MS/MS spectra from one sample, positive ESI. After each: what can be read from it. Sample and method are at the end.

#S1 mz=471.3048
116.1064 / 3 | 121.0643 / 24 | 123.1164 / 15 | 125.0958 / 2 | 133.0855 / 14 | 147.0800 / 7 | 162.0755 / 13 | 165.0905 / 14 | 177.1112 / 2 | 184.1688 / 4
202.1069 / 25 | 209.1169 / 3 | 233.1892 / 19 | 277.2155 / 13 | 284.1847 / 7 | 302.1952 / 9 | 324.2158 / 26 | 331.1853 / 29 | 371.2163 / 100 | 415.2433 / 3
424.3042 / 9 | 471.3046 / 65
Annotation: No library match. Tentative formulas, best first: C24H43N2O7+ 0.37. By mass alone: 133.0855 C6H13O3+, 123.1164 C9H15+. It comes off at 9.6 min.

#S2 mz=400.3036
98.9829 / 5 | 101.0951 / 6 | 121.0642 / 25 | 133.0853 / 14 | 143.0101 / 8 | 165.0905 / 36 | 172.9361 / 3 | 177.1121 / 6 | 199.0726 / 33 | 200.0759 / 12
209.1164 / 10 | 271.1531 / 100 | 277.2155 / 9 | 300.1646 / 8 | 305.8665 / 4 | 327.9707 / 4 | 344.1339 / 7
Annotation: Likely Triton X-45(n=4), CC(C)(C)CC(C)(C)c1ccc(OCCOCCOCCOCCO)cc1 (C22H38O5, [M+NH4]+). Likely class: Benzene and substituted derivatives. It comes off at 9.7 min.
Structure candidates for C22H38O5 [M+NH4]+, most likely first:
0.70 Triton X-45(n=4), CC(C)(C)CC(C)(C)c1ccc(OCCOCCOCCOCCO)cc1
0.30 not listed
Peak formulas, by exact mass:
101.0951: C6H13O+
121.0642: C8H9O+
165.0905: C10H13O2+
209.1164: C12H17O3+
271.1531: C14H23O5+ from *c1ccc(OCCOCCOCCOCCO)cc1

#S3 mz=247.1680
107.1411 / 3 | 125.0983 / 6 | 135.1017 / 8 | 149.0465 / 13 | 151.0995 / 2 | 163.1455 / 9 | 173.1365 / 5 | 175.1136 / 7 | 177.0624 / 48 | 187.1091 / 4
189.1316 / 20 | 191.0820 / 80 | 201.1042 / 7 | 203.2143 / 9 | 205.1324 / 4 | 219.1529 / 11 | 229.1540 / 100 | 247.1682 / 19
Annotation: The ion is C16H23O2+. This scan alone may not settle the call. Some main peaks are unassigned, so the spectrum may be mixed. It comes off at 9.8 min.

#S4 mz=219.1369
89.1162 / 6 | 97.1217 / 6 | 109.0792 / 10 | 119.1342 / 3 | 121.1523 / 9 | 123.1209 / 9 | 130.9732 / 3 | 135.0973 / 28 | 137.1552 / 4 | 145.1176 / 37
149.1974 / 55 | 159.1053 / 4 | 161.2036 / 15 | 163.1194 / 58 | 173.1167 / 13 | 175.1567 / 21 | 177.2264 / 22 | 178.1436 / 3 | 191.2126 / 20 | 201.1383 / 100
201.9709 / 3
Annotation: The ion is C14H19O2+. This scan alone may not settle the call. Some main peaks are unassigned, so the spectrum may be mixed. It comes off at 9.9 min.

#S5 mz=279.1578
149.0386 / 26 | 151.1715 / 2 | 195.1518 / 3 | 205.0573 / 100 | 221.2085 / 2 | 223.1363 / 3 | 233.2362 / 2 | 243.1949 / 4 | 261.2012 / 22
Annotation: The ion is C16H23O4+. This scan alone may not settle the call. Some main peaks are unassigned, so the spectrum may be mixed. It comes off at 10.0 min.

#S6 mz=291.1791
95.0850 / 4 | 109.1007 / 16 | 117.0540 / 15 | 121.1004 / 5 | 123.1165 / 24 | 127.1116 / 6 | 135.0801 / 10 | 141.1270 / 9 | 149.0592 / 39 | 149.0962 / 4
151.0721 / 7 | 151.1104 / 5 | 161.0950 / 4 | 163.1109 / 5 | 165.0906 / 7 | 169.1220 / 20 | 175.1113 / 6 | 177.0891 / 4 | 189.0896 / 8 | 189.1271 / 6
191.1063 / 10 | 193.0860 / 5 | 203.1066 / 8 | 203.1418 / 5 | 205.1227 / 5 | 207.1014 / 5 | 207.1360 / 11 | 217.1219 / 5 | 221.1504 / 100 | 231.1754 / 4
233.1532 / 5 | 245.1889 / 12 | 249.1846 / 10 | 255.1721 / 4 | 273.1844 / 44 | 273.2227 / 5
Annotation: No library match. Formula: undetermined. By mass alone: 169.1220 C10H17O2+, 141.1270 C9H17O+, 135.0801 C9H11O+, 127.1116 C8H15O+, 123.1165 C9H15+, 117.0540 C5H9O3+, 109.1007 C8H13+. It comes off at 10.0 min.

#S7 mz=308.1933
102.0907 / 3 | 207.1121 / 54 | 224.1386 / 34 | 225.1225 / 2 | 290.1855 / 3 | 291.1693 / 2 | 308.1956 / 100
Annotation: Ion C16H26N3O3+, likely [M+H]+ of C16H25N3O3; structure open. It comes off at 10.0 min.
Peak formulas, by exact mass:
102.0907: C5H12NO+
207.1121: C11H15N2O2+
224.1386: C11H18N3O2+ loss of C5H8O
290.1855: C16H24N3O2+ loss of H2O
291.1693: C16H23N2O3+ loss of NH3
308.1956: C16H26N3O3+ precursor

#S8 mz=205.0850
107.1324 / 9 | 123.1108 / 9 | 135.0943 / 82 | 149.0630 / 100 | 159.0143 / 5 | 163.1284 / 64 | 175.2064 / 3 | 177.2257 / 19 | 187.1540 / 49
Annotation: The ion is C12H13O3+. This scan alone may not settle the call. Some main peaks are unassigned, so the spectrum may be mixed. It comes off at 10.1 min.

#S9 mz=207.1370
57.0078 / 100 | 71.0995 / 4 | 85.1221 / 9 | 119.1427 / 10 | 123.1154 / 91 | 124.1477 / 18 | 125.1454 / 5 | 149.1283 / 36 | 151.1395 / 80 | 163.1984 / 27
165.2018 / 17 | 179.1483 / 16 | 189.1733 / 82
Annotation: The ion is C13H19O2+. This scan alone may not settle the call. Some main peaks are unassigned, so the spectrum may be mixed. It comes off at 10.1 min.

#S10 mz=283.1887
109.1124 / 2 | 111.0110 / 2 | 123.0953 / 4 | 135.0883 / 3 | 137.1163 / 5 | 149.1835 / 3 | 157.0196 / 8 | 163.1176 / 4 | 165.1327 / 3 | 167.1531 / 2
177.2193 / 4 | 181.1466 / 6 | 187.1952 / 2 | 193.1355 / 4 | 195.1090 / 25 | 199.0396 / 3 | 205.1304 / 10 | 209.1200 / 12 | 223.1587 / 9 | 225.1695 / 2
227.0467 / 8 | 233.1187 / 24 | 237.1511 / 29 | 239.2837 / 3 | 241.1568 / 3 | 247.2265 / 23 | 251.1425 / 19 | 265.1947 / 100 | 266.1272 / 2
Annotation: Ion formula probably C16H27O4+. This scan alone may not settle the call. Some main peaks are unassigned, so the spectrum may be mixed. It comes off at 10.2 min.

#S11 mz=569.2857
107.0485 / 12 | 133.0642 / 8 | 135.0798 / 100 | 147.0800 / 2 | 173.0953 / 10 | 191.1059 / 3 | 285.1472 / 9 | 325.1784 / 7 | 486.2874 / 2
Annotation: Tentatively CC(C)(c1ccc(O)cc1)c1ccc(OCC(O)COc2ccc(C(C)(C)c3ccc(OCC4CO4)cc3)cc2)cc1 or a related isomer (C36H40O6, [M+H]+). Likely class: Benzene and substituted derivatives. It comes off at 10.2 min.
Structure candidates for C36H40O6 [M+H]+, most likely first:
0.30 CC1(C)c2ccc(cc2)OCC(O)COc2ccc(cc2)C(C)(C)c2ccc(cc2)OCC(O)COc2ccc1cc2
0.25 CC(C)(c1ccc(O)cc1)c1ccc(OCC(O)COc2ccc(C(C)(C)c3ccc(OCC4CO4)cc3)cc2)cc1
0.45 not listed
Peak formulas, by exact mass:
107.0485: C7H7O+
133.0642: C9H9O+
135.0798: C9H11O+
173.0953: C12H13O+
285.1472: C18H21O3+
325.1784: C21H25O3+

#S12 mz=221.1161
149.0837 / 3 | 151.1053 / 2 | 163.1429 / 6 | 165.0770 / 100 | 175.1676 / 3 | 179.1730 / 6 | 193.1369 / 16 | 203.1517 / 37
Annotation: The ion is C13H17O3+. This scan alone may not settle the call. Some main peaks are unassigned, so the spectrum may be mixed. It comes off at 10.3 min.

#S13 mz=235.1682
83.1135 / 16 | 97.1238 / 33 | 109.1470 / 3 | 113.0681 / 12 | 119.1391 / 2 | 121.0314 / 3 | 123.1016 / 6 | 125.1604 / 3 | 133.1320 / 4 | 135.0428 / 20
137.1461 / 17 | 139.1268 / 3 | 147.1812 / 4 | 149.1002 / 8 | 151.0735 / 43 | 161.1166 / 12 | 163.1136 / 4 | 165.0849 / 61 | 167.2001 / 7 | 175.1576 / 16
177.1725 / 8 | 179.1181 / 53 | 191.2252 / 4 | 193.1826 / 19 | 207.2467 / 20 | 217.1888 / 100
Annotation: The ion is C15H23O2+. This scan alone may not settle the call. Some main peaks are unassigned, so the spectrum may be mixed. It comes off at 10.5 min.

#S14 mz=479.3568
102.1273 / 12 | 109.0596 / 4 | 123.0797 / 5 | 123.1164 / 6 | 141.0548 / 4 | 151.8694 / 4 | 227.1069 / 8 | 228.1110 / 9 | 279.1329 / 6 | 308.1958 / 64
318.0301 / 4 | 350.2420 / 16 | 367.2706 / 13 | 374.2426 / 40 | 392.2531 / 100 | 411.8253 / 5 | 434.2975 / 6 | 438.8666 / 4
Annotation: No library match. Tentative formulas, best first: C26H47N4O4+ 0.46. By mass alone: 123.1164 C9H15+, 102.1273 C6H16N+. It comes off at 10.6 min.

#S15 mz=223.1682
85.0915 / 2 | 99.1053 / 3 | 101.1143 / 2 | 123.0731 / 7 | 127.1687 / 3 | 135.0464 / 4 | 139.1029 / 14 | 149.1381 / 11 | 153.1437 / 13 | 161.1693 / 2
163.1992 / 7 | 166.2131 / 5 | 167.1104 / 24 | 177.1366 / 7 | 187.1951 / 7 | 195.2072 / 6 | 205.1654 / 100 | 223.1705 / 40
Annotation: Ion formula probably C14H23O2+. This scan alone may not settle the call. It comes off at 10.6 min.

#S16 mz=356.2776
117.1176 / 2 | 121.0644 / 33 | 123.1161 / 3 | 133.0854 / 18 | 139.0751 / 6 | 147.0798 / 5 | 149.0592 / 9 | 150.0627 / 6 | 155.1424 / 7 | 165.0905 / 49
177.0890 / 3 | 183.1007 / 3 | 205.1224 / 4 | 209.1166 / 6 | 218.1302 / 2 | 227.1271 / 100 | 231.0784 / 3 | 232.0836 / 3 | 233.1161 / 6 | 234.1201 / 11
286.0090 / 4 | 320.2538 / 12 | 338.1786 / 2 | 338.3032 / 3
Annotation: Tentatively CC(C)(C)CC(C)(C)c1ccc(OCCOCCOCCO)cc1 (C20H34O4, [M+NH4]+). It comes off at 10.6 min.
Structure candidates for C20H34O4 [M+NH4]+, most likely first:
0.51 CC(C)(C)CC(C)(C)c1ccc(OCCOCCOCCO)cc1
0.06 CCCCCC(C)(C)c1ccc(OCCOCCOCCO)cc1
0.43 not listed
Peak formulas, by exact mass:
121.0644: C8H9O+
139.0751: C8H11O2+
147.0798: C10H11O+
149.0592: C9H9O2+
155.1424: C10H19O+
165.0905: C10H13O2+
227.1271: C12H19O4+

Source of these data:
Organism: Homo sapiens
Acquired on: LTQ Orbitrap Velos
Study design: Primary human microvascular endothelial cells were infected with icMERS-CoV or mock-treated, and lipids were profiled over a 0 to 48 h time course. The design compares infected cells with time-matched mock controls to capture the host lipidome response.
Sample: time: 12 h; method: lipidomics, positive mode, HSS T3 column, LTQ Orbitrap Velos; extract: MPLEx chloroform phase (lipids); treatment: icMERS-CoV infection; material: primary human microvascular endothelial cells
Data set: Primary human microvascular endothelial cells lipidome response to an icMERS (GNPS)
Tags: omics, lipidomics, MERS-CoV
